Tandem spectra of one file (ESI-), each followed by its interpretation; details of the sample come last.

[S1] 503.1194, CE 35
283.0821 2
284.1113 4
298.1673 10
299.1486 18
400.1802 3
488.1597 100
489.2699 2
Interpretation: Tentative composition C24H23O12-. A better scan would help confirm this. Some main peaks are unassigned, so the spectrum may be mixed. Retention 51.1 min.

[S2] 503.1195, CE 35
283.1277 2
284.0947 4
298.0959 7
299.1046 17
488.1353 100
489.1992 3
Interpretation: Tentative composition C24H23O12-. A better scan would help confirm this. Some main peaks are unassigned, so the spectrum may be mixed. Retention 51.2 min.

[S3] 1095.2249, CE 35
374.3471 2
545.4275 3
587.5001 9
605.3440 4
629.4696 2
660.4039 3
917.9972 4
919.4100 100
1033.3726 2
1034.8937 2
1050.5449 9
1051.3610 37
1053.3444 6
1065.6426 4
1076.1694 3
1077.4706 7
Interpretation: Tentative composition C50H47O28-. Some main peaks are unassigned, so the spectrum may be mixed. Retention 51.2 min.

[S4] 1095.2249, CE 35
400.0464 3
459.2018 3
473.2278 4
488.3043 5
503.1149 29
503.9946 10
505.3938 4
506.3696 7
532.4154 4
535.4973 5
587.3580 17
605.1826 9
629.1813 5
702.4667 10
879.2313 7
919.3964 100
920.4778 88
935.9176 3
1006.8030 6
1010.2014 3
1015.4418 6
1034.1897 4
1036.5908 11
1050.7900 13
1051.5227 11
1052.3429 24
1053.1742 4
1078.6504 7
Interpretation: Tentative composition C50H47O28-. Some main peaks are unassigned, so the spectrum may be mixed. Retention 51.2 min.

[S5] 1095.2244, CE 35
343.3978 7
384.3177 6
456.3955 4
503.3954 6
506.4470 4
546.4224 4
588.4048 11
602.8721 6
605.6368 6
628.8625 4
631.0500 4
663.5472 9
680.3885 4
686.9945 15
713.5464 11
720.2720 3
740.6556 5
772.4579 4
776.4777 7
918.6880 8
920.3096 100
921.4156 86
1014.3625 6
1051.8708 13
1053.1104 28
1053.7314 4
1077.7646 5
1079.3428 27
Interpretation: Tentative composition C50H47O28-. Some main peaks are unassigned, so the spectrum may be mixed. Retention 51.3 min.

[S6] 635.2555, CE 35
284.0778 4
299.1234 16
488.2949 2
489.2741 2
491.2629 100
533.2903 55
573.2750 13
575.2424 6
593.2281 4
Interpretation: Candidate ion formulas, none certain: C36H38F3N2O3S- (89% of fragment height). Retention 51.3 min.

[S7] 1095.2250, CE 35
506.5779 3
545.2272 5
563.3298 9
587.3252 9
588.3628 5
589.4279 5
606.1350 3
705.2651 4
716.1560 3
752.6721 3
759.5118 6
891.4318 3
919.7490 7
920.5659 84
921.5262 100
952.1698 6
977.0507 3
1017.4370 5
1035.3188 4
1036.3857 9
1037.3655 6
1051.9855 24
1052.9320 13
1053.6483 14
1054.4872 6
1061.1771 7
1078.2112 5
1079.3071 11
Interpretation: Tentative composition C50H47O28-. Some main peaks are unassigned, so the spectrum may be mixed. Retention 51.3 min.

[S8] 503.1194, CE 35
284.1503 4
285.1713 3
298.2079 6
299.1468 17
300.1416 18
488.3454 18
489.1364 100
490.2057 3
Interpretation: Tentative composition C24H23O12-. A better scan would help confirm this. Some main peaks are unassigned, so the spectrum may be mixed. Retention 51.4 min.

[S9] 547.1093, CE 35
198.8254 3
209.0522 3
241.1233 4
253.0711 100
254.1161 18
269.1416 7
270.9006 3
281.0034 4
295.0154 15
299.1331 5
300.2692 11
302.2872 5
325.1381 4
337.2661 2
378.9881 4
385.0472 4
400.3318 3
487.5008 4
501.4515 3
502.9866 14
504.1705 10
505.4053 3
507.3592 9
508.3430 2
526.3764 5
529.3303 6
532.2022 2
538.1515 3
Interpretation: Tentative composition C25H23O14-. A better scan would help confirm this. Confidence 0.76. Retention 51.4 min.
Assigned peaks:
m/z 253.0711 C12H13O6-
m/z 295.0154 C5H11O14-

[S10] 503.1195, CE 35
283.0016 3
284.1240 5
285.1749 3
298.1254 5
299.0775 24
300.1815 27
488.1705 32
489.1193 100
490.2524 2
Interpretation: Tentative composition C24H23O12-. A better scan would help confirm this. Some main peaks are unassigned, so the spectrum may be mixed. Retention 51.4 min.

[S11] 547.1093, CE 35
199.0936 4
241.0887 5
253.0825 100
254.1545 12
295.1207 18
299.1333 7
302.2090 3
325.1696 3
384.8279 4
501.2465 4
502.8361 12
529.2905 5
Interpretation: Tentative composition C25H23O14-. A better scan would help confirm this. Some main peaks are unassigned, so the spectrum may be mixed. Retention 51.4 min.

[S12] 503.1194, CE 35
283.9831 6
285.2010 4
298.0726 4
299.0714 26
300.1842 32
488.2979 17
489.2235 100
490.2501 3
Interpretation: Tentative composition C24H23O12-. A better scan would help confirm this. Some main peaks are unassigned, so the spectrum may be mixed. Retention 51.5 min.

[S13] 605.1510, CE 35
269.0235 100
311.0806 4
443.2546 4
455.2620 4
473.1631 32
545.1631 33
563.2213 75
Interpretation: Ion formula C28H29O15-; adduct and structure open. A better scan would help confirm this. Retention 51.6 min.

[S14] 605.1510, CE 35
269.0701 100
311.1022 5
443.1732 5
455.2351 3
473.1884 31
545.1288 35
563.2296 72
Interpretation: Ion formula C28H29O15-; adduct and structure open. A better scan would help confirm this. Some main peaks are unassigned, so the spectrum may be mixed. Retention 51.6 min.

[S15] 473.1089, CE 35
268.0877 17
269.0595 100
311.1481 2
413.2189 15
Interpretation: No annotation. Retention 51.7 min.

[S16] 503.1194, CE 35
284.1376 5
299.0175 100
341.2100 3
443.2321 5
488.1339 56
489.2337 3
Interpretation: Tentative composition C24H23O12-. A better scan would help confirm this. Retention 51.7 min.

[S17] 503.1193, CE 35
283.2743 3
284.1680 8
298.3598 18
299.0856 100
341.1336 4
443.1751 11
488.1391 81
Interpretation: Tentative composition C24H23O12-. A better scan would help confirm this. Some main peaks are unassigned, so the spectrum may be mixed. Retention 51.7 min.

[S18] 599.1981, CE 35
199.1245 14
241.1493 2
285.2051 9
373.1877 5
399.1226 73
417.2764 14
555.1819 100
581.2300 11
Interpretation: Tentative composition C27H35O15-. A better scan would help confirm this. Some main peaks are unassigned, so the spectrum may be mixed. Retention 51.8 min.

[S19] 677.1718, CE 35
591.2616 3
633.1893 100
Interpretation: Candidate ion formulas, none certain: C24H38O20P- (66% of fragment height). Retention 51.8 min.

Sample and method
Listed for the study as a whole: Petroselinum crispum, blank sample
Instrument: LTQ-FT (Thermo Fisher Scientific)
Run details: tissue: shoot; organism: Petroselinum crispum; treatment: greenhouse grown, 34S labeled; cultivar: Paramount
Study: LC-MS analysis of parsley
